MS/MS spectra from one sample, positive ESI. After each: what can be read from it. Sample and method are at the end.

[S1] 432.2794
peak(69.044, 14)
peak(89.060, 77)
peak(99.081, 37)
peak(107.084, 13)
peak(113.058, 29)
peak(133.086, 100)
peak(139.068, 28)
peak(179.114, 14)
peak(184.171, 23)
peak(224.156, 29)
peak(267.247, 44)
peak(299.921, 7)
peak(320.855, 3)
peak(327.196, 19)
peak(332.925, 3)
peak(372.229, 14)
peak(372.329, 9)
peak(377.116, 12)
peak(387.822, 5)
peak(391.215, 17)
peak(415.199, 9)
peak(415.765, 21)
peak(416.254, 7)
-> Composition C18H42NO10+; not identified further. This scan alone may not settle the call. Retention 134 s.

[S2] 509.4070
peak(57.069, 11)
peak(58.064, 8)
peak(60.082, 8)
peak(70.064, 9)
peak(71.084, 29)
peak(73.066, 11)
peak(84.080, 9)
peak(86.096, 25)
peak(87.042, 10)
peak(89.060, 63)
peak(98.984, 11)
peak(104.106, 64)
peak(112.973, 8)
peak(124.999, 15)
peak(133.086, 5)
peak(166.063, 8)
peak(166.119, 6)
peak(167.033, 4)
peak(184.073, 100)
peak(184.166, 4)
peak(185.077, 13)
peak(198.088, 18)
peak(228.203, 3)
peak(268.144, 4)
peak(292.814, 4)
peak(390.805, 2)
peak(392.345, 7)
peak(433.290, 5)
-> Best ion formula, uncertain: C26H58N2O5P+. This scan alone may not settle the call. (p = 0.83). Retention 137 s.
Peak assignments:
m/z 198.088 C6H17NO4P+
m/z 184.073 C5H15NO4P+
m/z 166.063 C5H13NO3P+
m/z 104.106 C5H14NO+
m/z 98.984 H4O4P+
m/z 86.096 C5H12N+
m/z 84.080 C5H10N+
m/z 70.064 C4H8N+
m/z 60.082 C3H10N+
m/z 58.064 C3H8N+
m/z 57.069 C4H9+

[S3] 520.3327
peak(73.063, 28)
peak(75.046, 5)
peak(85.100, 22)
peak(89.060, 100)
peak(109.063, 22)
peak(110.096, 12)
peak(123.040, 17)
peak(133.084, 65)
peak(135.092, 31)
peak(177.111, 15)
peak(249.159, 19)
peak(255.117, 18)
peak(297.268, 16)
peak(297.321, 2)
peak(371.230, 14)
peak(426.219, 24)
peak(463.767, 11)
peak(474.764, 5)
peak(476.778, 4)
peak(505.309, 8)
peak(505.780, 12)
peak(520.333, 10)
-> [M+NH4]+ of C22H46O12, probably undecaethylene glycol, OCCOCCOCCOCCOCCOCCOCCOCCOCCOCCOCCO. Retention 138 s.

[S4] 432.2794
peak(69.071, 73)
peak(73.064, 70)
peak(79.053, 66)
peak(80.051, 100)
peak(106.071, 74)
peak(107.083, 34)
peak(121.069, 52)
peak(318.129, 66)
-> Best ion formula, uncertain: C18H42NO10+. This scan alone may not settle the call. Much of the strong signal is not assigned to this ion. Retention 137 s.

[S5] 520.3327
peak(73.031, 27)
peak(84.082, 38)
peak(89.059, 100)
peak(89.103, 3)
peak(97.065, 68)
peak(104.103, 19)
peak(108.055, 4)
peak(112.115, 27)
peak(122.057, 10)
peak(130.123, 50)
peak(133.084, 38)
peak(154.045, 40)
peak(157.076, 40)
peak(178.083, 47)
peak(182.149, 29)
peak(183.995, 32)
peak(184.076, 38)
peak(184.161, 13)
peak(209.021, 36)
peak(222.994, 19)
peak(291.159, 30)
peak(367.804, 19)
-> Fragments with one fitting formula: 157.076 C10H9N2+, 130.123 C7H16NO+, 89.059 C4H9O2+, 84.082 C5H10N+. Possible markers: 89.059 (polyethylene glycol unit), 84.082 (lysine or pipecolate immonium). Retention 136 s.

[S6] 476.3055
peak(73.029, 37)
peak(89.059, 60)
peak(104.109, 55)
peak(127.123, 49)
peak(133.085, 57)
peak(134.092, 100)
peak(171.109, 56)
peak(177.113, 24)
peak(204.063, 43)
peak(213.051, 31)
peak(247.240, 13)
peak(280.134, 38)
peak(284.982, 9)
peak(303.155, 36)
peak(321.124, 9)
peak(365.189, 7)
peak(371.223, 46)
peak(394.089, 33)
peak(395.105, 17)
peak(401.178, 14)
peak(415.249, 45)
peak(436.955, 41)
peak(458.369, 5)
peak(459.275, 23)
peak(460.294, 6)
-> Best ion formula, uncertain: C20H46NO11+. Much of the strong signal is not assigned to this ion. Retention 135 s.

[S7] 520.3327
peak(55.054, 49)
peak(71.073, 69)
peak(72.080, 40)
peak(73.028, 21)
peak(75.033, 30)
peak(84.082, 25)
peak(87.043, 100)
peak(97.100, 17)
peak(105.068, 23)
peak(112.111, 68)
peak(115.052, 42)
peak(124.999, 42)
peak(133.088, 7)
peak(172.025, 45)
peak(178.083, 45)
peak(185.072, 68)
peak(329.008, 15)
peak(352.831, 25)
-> Composition C22H50NO12+; not identified further. This scan alone may not settle the call. Retention 138 s.

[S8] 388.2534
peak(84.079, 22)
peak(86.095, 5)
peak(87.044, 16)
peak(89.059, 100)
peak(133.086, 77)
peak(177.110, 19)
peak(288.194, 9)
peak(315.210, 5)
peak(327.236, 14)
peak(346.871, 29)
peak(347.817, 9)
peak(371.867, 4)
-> [M+NH4]+ of C16H34O9, probably Octaethylene glycol, OCCOCCOCCOCCOCCOCCOCCOCCO. This scan alone may not settle the call. (p = 0.81). Retention 138 s.
Peak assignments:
m/z 133.086 C6H13O3+
m/z 89.059 C4H9O2+
m/z 87.044 C4H7O2+
Chance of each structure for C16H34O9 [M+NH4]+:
Octaethylene glycol, OCCOCCOCCOCCOCCOCCOCCOCCO 0.81
not listed 0.19

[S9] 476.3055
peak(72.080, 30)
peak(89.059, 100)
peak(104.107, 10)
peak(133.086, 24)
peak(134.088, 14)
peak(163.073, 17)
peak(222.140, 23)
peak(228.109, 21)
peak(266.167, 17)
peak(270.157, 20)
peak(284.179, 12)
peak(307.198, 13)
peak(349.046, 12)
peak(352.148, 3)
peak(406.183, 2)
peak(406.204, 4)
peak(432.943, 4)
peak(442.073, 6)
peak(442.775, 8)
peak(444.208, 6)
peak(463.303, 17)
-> Best ion formula, uncertain: C20H46NO11+. (p = 0.79). Retention 135 s.
Peak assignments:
m/z 222.140 C17H18+•
m/z 133.086 C6H13O3+
m/z 89.059 C4H9O2+

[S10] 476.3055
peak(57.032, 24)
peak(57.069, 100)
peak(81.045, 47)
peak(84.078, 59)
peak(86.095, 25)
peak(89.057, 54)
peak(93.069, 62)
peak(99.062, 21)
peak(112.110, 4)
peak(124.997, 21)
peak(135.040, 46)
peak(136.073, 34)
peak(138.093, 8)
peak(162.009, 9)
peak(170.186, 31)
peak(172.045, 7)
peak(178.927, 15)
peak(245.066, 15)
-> Best ion formula, uncertain: C20H46NO11+. This scan alone may not settle the call. Retention 135 s.

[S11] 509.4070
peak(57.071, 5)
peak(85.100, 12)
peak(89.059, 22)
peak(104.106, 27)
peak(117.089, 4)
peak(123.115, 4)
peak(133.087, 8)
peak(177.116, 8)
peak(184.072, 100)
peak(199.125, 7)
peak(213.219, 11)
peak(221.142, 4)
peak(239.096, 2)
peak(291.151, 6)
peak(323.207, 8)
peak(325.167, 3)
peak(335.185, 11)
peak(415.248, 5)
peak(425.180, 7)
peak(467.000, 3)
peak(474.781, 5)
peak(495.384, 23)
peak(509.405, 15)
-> Best ion formula, uncertain: C26H58N2O5P+. This scan alone may not settle the call. (p = 0.83). Retention 137 s.
Peak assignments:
m/z 509.405 C26H58N2O5P+ precursor
m/z 323.207 C14H32N2O4P+
m/z 184.072 C5H15NO4P+

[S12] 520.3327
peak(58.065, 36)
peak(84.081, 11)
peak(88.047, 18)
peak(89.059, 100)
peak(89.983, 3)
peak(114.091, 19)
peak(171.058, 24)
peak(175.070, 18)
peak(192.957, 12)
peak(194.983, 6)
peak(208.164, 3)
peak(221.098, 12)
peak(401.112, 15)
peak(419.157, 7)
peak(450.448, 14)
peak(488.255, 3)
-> Best ion formula, uncertain: C22H50NO12+. (p = 0.79). Retention 138 s.
Peak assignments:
m/z 89.059 C4H9O2+

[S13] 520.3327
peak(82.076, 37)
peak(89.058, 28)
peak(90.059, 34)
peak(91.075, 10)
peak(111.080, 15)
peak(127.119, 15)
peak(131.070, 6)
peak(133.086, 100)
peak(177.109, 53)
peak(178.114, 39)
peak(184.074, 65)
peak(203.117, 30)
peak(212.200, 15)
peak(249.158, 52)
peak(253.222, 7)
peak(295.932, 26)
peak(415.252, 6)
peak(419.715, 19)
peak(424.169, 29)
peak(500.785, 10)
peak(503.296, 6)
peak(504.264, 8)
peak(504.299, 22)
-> Fragments with one fitting formula: 133.086 C6H13O3+, 131.070 C6H11O3+, 91.075 C4H11O2+. Possible markers: 133.086 (polyethylene glycol unit). Retention 136 s.

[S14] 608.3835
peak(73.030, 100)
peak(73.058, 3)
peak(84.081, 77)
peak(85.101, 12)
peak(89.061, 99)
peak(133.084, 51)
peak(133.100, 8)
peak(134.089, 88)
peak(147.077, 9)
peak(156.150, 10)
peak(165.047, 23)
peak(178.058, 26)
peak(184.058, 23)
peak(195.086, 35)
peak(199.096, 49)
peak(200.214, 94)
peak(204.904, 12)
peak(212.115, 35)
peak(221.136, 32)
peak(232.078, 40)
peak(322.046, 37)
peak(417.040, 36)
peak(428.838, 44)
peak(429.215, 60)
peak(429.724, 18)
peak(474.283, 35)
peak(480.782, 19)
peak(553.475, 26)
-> Best ion formula, uncertain: C26H58NO14+. This scan alone may not settle the call. Retention 137 s.

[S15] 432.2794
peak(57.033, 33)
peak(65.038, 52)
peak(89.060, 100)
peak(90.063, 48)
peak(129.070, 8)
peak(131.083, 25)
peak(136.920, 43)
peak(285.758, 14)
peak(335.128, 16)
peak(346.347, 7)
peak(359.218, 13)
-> Best ion formula, uncertain: C18H42NO10+. This scan alone may not settle the call. (p = 0.90). Retention 134 s.
Peak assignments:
m/z 129.070 C10H9+
m/z 89.060 C4H9O2+
m/z 65.038 C5H5+
m/z 57.033 C3H5O+

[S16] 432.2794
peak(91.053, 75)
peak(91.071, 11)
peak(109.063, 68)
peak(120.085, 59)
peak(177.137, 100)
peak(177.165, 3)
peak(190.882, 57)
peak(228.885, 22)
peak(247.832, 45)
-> Best ion formula, uncertain: C18H42NO10+. This scan alone may not settle the call. Much of the strong signal is not assigned to this ion. Retention 135 s.

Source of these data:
Organism or sample type: Tunicata
MS platform: 6545 Q-TOF LC/MS
Preparation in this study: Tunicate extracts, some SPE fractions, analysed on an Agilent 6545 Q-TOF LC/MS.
Method: Agilent 6545 Q-TOF LC/MS
Material: tunicate
Dataset: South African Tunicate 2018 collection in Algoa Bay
